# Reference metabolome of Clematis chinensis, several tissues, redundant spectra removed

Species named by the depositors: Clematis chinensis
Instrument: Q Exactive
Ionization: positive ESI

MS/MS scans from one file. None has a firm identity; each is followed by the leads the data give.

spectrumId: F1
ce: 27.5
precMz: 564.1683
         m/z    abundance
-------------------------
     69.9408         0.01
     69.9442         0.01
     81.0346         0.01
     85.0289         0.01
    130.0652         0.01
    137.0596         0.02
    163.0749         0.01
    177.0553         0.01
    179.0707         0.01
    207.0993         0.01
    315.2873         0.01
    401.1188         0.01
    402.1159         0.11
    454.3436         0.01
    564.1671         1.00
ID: Tentative formulas, best first: C24H31NNaO13+, score 0.60. The first would be C24H31NO13 as [M+Na]+. Losses from the precursor: C6H10O5 to 402.1159. Small ions: 130.0652 C9H8N+, 85.0289 C4H5O2+.

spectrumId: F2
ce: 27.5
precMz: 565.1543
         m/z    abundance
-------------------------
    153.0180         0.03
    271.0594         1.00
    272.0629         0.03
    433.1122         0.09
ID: [M+H]+ of C26H28O14; a weak lead is Apiin, O=c1cc(-c2ccc(O)cc2)oc2cc(OC3OC(CO)C(O)C(O)C3OC3OCC(O)(CO)C3O)cc(O)c12 or something close to it.
Structure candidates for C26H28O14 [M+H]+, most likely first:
  Apiin, O=c1cc(-c2ccc(O)cc2)oc2cc(OC3OC(CO)C(O)C(O)C3OC3OCC(O)(CO)C3O)cc(O)c12 0.43
  O=c1cc(-c2ccc(O)cc2)oc2cc(OC3OC(CO)C(OC4OCC(O)(CO)C4O)C(O)C3O)cc(O)c12 0.07
  O=c1cc(OC2OC(CO)C(O)C(O)C2OC2OCC(O)(CO)C2O)cc2oc(-c3ccc(O)cc3)cc(O)c1-2 0.03
  other 0.47

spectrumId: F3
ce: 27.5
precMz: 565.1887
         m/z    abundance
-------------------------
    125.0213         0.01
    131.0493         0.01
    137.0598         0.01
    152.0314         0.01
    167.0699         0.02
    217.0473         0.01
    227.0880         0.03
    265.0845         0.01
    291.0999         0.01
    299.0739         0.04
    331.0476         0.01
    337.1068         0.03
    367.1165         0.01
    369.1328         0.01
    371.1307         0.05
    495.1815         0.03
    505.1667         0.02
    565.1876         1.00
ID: Best ion formula, uncertain: C25H34NaO13+.
